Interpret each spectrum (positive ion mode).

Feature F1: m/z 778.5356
[146.9820,589] [C2H5NaO4P+], [184.0736,30], [313.2743,41] [C19H37O3+], [441.2379,20], [463.2223,50] [C23H37NaO6P+], [573.4879,277], [595.4704,999], [719.4628,203] [C39H69NaO8P+], [778.5370,62] [C42H78NNaO8P+ precursor]
Tentative composition C42H78NNaO8P+. tR 18.1 min.

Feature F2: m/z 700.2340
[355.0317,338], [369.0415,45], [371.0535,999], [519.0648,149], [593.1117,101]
Reads as siloxane background ion. This scan alone may not settle the call. tR 18.1 min.

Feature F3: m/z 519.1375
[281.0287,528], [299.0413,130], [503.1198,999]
Reads as siloxane background ion. This scan alone may not settle the call. tR 18.9 min.

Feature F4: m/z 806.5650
[146.9820,537] [C2H5NaO4P+], [184.0736,91], [465.2386,32], [601.5197,280] [C39H69O4+], [602.5233,21], [623.5018,999], [624.5048,78], [747.4940,551] [C41H73NaO8P+], [748.5000,47], [806.5681,321] [C44H82NNaO8P+ precursor]
Tentative composition C44H82NNaO8P+. tR 19.3 min.

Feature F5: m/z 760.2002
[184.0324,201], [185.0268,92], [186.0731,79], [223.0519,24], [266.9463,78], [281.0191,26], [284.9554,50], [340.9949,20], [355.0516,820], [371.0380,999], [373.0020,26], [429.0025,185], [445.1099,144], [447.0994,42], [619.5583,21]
Reads as siloxane background ion. This scan alone may not settle the call. tR 18.1 min.

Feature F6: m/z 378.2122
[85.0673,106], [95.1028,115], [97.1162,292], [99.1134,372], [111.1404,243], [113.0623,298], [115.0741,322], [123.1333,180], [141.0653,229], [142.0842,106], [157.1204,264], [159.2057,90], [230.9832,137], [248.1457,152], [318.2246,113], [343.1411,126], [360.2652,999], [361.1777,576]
Fragments with one fitting formula: 141.0653 C6H9N2O2+. No formula scored well. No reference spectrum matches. tR 18.2 min.

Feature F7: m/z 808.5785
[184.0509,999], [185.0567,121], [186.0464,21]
Tentative composition C46H81NO8P+. What was isolated is the M+2 isotope of that ion. tR 18.6 min.

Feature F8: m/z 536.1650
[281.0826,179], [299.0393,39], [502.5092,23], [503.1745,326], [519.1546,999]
Reads as siloxane background ion. This scan alone may not settle the call. tR 18.7 min.

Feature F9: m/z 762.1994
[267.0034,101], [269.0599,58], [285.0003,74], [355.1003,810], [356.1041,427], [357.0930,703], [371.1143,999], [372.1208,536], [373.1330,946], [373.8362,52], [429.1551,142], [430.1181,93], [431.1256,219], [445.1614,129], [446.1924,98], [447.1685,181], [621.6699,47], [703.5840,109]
Reads as siloxane background ion. This scan alone may not settle the call. tR 18.1 min.

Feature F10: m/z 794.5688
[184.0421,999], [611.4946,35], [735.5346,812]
Tentative composition C45H81NO8P+. This scan alone may not settle the call. tR 18.0 min.

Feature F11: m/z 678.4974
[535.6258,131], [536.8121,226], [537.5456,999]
Reads as inorganic or metal-containing ion. This scan alone may not settle the call. tR 18.2 min.

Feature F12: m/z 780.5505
[97.1018,56] [C7H13+], [146.9819,505] [C2H5NaO4P+], [151.1448,61], [189.9138,49], [244.7933,51], [248.1848,49] [C12H26NO4+], [251.8725,61], [317.7475,54], [355.8192,59], [358.8854,51], [500.1429,60], [537.0782,56], [575.5032,293], [597.4850,999], [708.2662,59], [721.4783,631] [C39H71NaO8P+], [769.1220,57], [780.5517,378] [C42H80NNaO8P+ precursor]
Likely formula C42H80NO8P ([M+Na]+, ion C42H80NNaO8P+). Likely class: Glycerophospholipids. tR 19.1 min.

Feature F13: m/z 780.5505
[146.9819,815] [C2H5NaO4P+], [184.0735,70], [441.2388,20], [465.2375,58] [C23H39NaO6P+], [575.5036,447], [597.4852,999], [721.4783,263] [C39H71NaO8P+], [780.5516,93] [C42H80NNaO8P+ precursor]
Likely formula C42H80NO8P ([M+Na]+, ion C42H80NNaO8P+). Likely class: Glycerophospholipids. tR 19.4 min.

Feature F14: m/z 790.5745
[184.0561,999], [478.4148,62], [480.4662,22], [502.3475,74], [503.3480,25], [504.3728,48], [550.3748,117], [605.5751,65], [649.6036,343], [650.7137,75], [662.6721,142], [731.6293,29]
Tentative composition C46H81NO7P+. This scan alone may not settle the call. tR 19.3 min.

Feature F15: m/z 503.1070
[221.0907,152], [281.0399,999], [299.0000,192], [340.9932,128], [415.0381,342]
Reads as siloxane background ion. This scan alone may not settle the call. tR 18.8 min.

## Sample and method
Sample origin: Homo sapiens
MS platform: LTQ Velos ETD
Study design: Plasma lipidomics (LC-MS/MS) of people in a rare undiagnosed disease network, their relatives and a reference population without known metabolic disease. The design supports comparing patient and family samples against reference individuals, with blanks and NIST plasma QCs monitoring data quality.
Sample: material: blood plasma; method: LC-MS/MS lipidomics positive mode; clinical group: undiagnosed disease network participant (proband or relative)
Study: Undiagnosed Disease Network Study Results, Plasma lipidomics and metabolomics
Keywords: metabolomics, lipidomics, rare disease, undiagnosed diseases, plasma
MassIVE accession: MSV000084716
